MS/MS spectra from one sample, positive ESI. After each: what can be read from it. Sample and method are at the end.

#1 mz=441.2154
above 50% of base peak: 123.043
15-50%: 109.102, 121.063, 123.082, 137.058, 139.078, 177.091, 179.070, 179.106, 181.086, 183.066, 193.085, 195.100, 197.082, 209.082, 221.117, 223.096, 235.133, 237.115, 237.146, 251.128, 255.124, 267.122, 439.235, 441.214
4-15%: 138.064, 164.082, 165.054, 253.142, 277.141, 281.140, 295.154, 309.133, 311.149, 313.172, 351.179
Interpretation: Candidate ion formulas, none certain: C28H29N2O3+ 0.08. Small ions: 109.102 C8H13+. tR 9.9 min.

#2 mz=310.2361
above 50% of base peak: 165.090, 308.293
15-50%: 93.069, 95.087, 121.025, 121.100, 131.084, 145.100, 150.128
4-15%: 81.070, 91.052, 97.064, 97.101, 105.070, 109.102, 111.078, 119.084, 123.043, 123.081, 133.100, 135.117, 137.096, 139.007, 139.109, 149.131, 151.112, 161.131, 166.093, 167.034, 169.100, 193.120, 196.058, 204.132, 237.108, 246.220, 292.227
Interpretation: Tentative composition C18H32NO3+. Estimated probability 0.81. tR 6.5 min.
Assigned peaks: m/z 292.227 C18H30NO2+ (H2O lost); m/z 246.220 C17H28N+ (CH2O2 + H2O lost); m/z 193.120 C12H17O2+ (C6H15NO lost); m/z 169.100 C13H13+ (C5H19NO3 lost); m/z 165.090 C10H13O2+ (C8H19NO lost); m/z 161.131 C12H17+ (C6H15NO3 lost); m/z 151.112 C10H15O+ (C8H17NO2 lost); m/z 150.128 C10H16N+ (C8H16O3 lost); m/z 149.131 C11H17+ (C7H15NO3 lost); m/z 145.100 C11H13+ (C7H19NO3 lost); m/z 139.109 C9H15O+ (C9H17NO2 lost); m/z 137.096 C9H13O+ (C9H19NO2 lost); m/z 135.117 C10H15+ (C8H17NO3 lost); m/z 133.100 C10H13+ (C8H19NO3 lost); m/z 131.084 C10H11+ (C8H21NO3 lost); m/z 123.081 C8H11O+ (C10H21NO2 lost); m/z 123.043 C7H7O2+ (C11H25NO lost); m/z 121.100 C9H13+ (C9H19NO3 lost); m/z 119.084 C9H11+ (C9H21NO3 lost); m/z 109.102 C8H13+; m/z 105.070 C8H9+; m/z 97.101 C7H13+; m/z 97.064 C6H9O+; m/z 95.087 C7H11+; m/z 93.069 C7H9+; m/z 91.052 C7H7+; m/z 81.070 C6H9+

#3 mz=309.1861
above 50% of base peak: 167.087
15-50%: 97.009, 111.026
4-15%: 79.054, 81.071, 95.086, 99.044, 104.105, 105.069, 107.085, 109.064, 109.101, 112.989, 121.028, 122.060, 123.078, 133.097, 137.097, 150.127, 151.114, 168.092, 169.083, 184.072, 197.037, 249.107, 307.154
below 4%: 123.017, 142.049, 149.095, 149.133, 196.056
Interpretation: Small ions: 104.105 C5H14NO+, 95.086 C7H11+. tR 6.6 min.

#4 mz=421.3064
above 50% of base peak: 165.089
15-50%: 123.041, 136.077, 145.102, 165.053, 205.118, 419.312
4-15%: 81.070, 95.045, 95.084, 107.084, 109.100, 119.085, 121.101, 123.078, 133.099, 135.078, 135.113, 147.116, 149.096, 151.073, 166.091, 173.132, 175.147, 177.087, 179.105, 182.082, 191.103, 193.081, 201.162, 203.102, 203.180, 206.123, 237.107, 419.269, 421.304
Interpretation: Candidate ion formulas, none certain: C24H41N2O4+ 0.28. tR 7.6 min.

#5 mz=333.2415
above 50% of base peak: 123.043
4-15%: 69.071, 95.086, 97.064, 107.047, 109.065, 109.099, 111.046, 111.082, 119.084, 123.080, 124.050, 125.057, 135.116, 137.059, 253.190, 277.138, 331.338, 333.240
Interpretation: Tentative composition C21H33O3+. Estimated probability 0.76. tR 6.6 min.
Assigned peaks: m/z 333.240 precursor; m/z 137.059 C8H9O2+ (C13H24O lost); m/z 135.116 C10H15+ (C11H18O3 lost); m/z 125.057 C7H9O2+; m/z 123.080 C8H11O+; m/z 123.043 C7H7O2+; m/z 119.084 C9H11+; m/z 111.082 C7H11O+; m/z 109.099 C8H13+; m/z 109.065 C7H9O+; m/z 97.064 C6H9O+; m/z 95.086 C7H11+; m/z 69.071 C5H9+

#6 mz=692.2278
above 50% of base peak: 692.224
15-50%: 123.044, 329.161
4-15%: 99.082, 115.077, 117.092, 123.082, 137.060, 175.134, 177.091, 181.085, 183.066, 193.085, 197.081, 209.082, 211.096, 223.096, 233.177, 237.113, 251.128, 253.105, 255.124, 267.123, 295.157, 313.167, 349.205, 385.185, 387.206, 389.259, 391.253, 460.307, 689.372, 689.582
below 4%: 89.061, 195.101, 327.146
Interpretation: Small ions: 123.082 C8H11O+, 115.077 C6H11O2+, 89.061 C4H9O2+. tR 10.1 min.

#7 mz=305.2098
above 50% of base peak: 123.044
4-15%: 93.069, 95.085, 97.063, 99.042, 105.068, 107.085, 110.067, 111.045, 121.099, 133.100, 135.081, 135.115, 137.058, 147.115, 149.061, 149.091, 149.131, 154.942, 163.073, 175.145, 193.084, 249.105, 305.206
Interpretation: Tentative composition C19H29O3+. Estimated probability 0.85. tR 6.0 min.
Assigned peaks: m/z 193.084 C11H13O3+ (C8H16 lost); m/z 163.073 C10H11O2+ (C9H18O lost); m/z 149.131 C11H17+ (C8H12O3 lost); m/z 149.061 C9H9O2+ (C10H20O lost); m/z 147.115 C11H15+ (C8H14O3 lost); m/z 137.058 C8H9O2+ (C11H20O lost); m/z 135.115 C10H15+ (C9H14O3 lost); m/z 135.081 C9H11O+ (C10H18O2 lost); m/z 133.100 C10H13+ (C9H16O3 lost); m/z 123.044 C7H7O2+ (C12H22O lost); m/z 111.045 C6H7O2+ (C13H22O lost); m/z 107.085 C8H11+ (C11H18O3 lost); m/z 105.068 C8H9+; m/z 99.042 C5H7O2+; m/z 97.063 C6H9O+; m/z 95.085 C7H11+; m/z 93.069 C7H9+

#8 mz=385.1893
above 50% of base peak: 123.044, 255.124
15-50%: 121.064, 123.082, 137.060, 138.067, 179.070, 181.086, 183.065, 197.082, 209.082, 237.112, 383.180
4-15%: 80.024, 115.077, 125.022, 135.079, 139.077, 163.075, 165.055, 177.090, 179.108, 184.069, 193.090, 195.102, 211.098, 223.096, 225.077, 235.128, 251.091, 251.129, 253.108, 256.129, 295.163, 383.210, 385.189
Interpretation: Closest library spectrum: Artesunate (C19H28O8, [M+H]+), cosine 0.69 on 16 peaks; too weak to name it. Small ions: 123.082 C8H11O+. tR 10.3 min.

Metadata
Sample origin: Mus musculus
Mass spectrometer: maXis
Study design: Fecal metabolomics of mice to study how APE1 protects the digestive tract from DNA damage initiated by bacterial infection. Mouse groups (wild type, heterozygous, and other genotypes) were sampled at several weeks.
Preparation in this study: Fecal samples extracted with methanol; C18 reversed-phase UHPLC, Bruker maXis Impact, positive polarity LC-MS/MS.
Sample metadata: method: C18 RP-UHPLC, positive mode, maXis Impact; extract: methanol; material: feces
Study: SEED Mouse Fecal
Accession: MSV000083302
